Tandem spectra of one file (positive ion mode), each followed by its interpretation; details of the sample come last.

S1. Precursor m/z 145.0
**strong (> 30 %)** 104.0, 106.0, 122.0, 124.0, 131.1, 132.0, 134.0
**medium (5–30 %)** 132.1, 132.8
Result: Likely inorganic or metal-containing ion. RT = 10.7 min

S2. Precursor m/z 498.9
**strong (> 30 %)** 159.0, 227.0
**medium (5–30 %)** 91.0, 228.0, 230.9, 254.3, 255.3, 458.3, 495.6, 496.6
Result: Likely inorganic or metal-containing ion. RT = 11.7 min

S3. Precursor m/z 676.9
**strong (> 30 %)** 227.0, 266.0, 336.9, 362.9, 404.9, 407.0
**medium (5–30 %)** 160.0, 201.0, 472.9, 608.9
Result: Likely inorganic or metal-containing ion. RT = 11.5 min

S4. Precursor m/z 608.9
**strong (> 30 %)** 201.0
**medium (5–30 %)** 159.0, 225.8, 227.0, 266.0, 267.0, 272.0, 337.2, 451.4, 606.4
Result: Likely inorganic or metal-containing ion. RT = 10.4 min

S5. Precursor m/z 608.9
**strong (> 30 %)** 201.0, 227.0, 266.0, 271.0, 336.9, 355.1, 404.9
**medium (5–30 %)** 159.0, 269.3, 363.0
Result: Likely inorganic or metal-containing ion. RT = 11.2 min

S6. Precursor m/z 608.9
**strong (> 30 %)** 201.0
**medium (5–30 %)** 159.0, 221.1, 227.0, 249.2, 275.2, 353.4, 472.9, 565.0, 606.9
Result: Likely inorganic or metal-containing ion. RT = 10.5 min

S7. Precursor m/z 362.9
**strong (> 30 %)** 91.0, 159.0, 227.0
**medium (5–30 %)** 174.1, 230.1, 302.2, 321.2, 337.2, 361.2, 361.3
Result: Likely inorganic or metal-containing ion. RT = 11.7 min

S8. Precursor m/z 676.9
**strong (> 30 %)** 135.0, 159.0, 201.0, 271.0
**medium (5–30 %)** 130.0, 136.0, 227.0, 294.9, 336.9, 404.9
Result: Likely inorganic or metal-containing ion. RT = 11.4 min

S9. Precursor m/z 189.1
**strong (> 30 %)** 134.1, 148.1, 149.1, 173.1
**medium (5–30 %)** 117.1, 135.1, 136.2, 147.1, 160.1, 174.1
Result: The ion is C12H17N2+. RT = 10.4 min

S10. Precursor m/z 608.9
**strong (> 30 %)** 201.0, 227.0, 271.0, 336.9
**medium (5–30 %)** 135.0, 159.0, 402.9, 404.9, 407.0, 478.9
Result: Likely inorganic or metal-containing ion. RT = 11.5 min

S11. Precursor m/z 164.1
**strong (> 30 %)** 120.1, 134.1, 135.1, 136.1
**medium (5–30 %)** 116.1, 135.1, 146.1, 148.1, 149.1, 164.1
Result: C11H18N+; most likely C11H17N as [M+H]+. No structure assigned. RT = 10.4 min

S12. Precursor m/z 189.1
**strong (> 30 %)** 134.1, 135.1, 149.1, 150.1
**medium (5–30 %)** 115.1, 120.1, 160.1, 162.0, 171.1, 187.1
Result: The ion is C12H17N2+. This scan alone may not settle the call. RT = 11.0 min

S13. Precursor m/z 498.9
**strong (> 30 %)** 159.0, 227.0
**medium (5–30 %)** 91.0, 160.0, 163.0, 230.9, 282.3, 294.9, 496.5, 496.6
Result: Likely inorganic or metal-containing ion. RT = 10.5 min

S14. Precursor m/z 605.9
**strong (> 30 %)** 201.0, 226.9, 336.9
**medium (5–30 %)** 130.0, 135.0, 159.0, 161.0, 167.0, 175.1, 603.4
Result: Likely inorganic or metal-containing ion. RT = 11.4 min

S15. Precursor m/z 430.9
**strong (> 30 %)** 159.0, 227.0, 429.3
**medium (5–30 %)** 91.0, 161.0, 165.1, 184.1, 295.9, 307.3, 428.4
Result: Likely inorganic or metal-containing ion. This scan alone may not settle the call. RT = 10.3 min

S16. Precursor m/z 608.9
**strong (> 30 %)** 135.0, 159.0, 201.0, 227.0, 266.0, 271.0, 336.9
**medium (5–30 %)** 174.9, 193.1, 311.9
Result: Likely inorganic or metal-containing ion. RT = 11.3 min

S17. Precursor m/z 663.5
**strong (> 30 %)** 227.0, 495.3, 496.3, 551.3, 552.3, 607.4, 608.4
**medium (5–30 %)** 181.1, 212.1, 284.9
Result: Tentative composition C42H64O4P+. RT = 11.3 min

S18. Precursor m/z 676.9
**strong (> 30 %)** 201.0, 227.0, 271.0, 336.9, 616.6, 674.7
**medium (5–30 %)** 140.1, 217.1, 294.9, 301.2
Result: Likely inorganic or metal-containing ion. RT = 10.8 min

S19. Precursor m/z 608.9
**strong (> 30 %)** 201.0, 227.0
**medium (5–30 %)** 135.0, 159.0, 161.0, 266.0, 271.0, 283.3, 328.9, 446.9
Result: Likely inorganic or metal-containing ion. RT = 11.6 min

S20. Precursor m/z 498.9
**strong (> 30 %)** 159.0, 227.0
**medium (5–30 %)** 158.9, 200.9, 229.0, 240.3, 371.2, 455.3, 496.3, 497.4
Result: Likely inorganic or metal-containing ion. This scan alone may not settle the call. RT = 10.4 min

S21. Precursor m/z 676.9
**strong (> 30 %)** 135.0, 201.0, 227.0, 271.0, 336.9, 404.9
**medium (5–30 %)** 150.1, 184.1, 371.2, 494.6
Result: Likely inorganic or metal-containing ion. RT = 10.9 min

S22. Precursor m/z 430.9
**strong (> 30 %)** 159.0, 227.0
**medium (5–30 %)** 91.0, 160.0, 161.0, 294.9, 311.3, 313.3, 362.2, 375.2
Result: Likely inorganic or metal-containing ion. RT = 11.4 min

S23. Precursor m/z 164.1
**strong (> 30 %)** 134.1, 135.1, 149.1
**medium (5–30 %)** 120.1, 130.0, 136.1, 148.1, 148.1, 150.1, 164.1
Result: C11H18N+; most likely C11H17N as [M+H]+. No structure assigned. RT = 10.4 min

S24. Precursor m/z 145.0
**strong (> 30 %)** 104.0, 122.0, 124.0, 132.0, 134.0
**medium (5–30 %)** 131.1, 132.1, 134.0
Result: Likely inorganic or metal-containing ion. RT = 11.2 min

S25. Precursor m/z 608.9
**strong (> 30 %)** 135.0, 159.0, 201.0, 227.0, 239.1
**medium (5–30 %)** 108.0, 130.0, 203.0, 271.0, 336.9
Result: Likely inorganic or metal-containing ion. RT = 11.1 min

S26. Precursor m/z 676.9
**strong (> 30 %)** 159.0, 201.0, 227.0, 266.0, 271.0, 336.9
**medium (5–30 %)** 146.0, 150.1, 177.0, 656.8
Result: Likely inorganic or metal-containing ion. RT = 11.3 min

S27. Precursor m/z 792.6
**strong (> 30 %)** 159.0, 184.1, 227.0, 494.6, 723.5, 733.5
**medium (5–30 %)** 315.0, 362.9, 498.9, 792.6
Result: Tentative composition C46H83NO7P+. RT = 10.9 min

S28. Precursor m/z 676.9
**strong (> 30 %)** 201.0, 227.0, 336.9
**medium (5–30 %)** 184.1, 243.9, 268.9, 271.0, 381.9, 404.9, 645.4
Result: Likely inorganic or metal-containing ion. RT = 10.9 min

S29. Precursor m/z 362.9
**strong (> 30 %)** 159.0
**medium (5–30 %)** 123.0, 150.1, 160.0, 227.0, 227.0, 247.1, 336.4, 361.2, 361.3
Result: Likely inorganic or metal-containing ion. This scan alone may not settle the call. RT = 10.6 min

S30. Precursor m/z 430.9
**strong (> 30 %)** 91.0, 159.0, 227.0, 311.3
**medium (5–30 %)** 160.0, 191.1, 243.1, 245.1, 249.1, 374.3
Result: Likely inorganic or metal-containing ion. This scan alone may not settle the call. RT = 10.8 min

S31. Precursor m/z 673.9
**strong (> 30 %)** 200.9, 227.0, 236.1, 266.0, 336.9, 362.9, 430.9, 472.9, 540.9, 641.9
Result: Likely inorganic or metal-containing ion. RT = 11.6 min

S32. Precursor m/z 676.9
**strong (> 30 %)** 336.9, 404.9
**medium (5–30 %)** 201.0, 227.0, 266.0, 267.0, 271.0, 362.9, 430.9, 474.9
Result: Likely inorganic or metal-containing ion. RT = 11.5 min

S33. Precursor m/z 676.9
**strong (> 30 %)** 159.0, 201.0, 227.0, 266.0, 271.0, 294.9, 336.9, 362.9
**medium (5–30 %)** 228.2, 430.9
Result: Likely inorganic or metal-containing ion. RT = 11.5 min

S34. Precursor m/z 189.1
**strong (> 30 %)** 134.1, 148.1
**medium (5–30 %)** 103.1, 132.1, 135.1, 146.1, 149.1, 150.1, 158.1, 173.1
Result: Tentative composition C12H17N2+. This scan alone may not settle the call. RT = 11.5 min

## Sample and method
Organism: Homo sapiens
Instrument: maXis
Run details: material: sputum; method: maXis qTOF, positive mode; clinical group: cystic fibrosis; extract: ethyl acetate then methanol
Data set: 4y longitudinal
